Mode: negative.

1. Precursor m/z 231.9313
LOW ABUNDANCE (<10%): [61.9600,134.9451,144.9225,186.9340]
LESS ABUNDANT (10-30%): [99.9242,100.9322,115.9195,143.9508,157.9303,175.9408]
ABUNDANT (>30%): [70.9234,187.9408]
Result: Likely inorganic or metal-containing ion. Retention time: 14.8 min. Energy setting: 21.5.

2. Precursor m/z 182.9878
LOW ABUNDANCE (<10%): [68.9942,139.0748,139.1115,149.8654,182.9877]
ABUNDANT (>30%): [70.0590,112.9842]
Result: Likely inorganic or metal-containing ion. A better scan would help confirm this. Retention time: 14.8 min. Energy setting: 21.5.

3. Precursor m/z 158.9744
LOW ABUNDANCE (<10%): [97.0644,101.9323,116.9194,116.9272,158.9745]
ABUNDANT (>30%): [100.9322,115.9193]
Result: Likely inorganic or metal-containing ion. Retention time: 14.8 min. Energy setting: 21.5.

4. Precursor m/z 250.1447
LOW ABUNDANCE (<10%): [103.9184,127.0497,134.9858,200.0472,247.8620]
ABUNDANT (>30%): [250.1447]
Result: Likely inorganic or metal-containing ion. A better scan would help confirm this. Retention time: 14.8 min. Energy setting: 21.5.

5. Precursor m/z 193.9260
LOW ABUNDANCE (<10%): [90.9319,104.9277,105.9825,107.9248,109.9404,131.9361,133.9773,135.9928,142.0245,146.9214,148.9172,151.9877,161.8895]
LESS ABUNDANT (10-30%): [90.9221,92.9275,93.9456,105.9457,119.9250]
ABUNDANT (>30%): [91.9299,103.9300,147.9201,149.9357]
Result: Likely inorganic or metal-containing ion. Retention time: 14.8 min. Energy setting: 21.5.

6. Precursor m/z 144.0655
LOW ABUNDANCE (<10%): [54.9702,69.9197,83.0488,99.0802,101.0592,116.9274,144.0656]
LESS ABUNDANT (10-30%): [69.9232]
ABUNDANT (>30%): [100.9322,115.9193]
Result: Likely inorganic or metal-containing ion. Retention time: 14.8 min. Energy setting: 21.5.

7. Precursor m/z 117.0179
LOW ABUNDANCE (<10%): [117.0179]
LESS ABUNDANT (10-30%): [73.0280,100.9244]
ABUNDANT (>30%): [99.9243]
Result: Likely inorganic or metal-containing ion. The spectrum may be mixed. Retention time: 14.8 min. Energy setting: 21.5.

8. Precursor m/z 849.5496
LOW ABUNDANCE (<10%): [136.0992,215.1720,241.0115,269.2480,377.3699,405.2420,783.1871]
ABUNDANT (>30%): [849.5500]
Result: Ion C44H82O13P-, likely [M-H]- of C44H83O13P; structure open. Retention time: 14.8 min. Energy setting: 21.5.
Annotated peaks: 241.0115 C6H10O8P-; 269.2480 C17H33O2-; 405.2420 C20H38O6P-; 849.5500 precursor

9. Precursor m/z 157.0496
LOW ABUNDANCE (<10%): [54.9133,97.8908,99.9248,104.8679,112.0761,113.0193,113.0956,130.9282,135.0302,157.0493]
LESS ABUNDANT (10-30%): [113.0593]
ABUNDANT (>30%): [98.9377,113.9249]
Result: Likely inorganic or metal-containing ion. The spectrum may be mixed. Retention time: 14.9 min. Energy setting: 21.5.

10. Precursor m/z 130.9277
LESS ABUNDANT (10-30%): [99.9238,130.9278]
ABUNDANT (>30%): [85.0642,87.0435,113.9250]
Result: Likely inorganic or metal-containing ion. A better scan would help confirm this. The spectrum may be mixed. Retention time: 14.8 min. Energy setting: 21.5.

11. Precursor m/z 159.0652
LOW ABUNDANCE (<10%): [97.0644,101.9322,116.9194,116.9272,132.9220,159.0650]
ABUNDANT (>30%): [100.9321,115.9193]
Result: Likely inorganic or metal-containing ion. The spectrum may be mixed. Retention time: 14.8 min. Energy setting: 21.5.

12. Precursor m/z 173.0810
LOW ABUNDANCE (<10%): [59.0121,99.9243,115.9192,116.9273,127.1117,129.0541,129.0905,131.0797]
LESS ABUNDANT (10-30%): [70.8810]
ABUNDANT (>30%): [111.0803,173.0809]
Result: Likely inorganic or metal-containing ion. A better scan would help confirm this. Retention time: 14.9 min. Energy setting: 21.5.

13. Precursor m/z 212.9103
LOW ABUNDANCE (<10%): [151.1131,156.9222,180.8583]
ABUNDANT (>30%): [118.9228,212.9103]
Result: Likely inorganic or metal-containing ion. A better scan would help confirm this. Retention time: 14.8 min. Energy setting: 21.5.

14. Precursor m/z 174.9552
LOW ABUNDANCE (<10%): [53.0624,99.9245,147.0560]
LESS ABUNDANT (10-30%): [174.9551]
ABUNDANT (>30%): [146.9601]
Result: Likely inorganic or metal-containing ion. Retention time: 14.8 min. Energy setting: 21.5.

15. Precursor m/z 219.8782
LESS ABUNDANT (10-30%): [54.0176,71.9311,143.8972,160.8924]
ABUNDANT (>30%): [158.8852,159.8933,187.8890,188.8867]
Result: Likely inorganic or metal-containing ion. Retention time: 14.8 min. Energy setting: 21.5.

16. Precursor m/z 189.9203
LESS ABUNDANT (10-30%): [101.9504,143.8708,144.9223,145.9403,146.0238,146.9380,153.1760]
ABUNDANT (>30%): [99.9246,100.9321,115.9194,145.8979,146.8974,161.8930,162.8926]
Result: Likely inorganic or metal-containing ion. Retention time: 14.8 min. Energy setting: 21.5.

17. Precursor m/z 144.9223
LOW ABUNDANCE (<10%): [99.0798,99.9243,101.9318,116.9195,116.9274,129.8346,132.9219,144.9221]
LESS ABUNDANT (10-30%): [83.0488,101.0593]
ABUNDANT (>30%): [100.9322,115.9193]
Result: Likely inorganic or metal-containing ion. Retention time: 14.8 min. Energy setting: 21.5.

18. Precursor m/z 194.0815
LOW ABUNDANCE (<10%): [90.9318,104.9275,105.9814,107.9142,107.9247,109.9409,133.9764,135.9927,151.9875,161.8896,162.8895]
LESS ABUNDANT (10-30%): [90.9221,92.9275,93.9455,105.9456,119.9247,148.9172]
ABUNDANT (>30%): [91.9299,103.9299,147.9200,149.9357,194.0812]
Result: Likely inorganic or metal-containing ion. The spectrum may be mixed. Retention time: 14.8 min. Energy setting: 21.5.

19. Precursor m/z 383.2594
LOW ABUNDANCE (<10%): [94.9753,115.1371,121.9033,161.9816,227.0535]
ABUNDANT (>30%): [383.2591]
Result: Ion formula probably C25H35O3-. Retention time: 14.8 min. Energy setting: 21.5.

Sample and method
Organism: Solanum lycopersicum
Mass spectrometer: Thermo Q Exactive Plus Orbitrap
This injection: material: roots; strain: Moneymaker; method: C30 reversed phase, negative mode; treatment: hypoxia (48 h waterlogging); extract: isopropanol/chloroform/methanol lipid extraction; chromatography: Reversed phase; Thermo Accucore C30 (150 x 2.1mm,2.6um)
Title: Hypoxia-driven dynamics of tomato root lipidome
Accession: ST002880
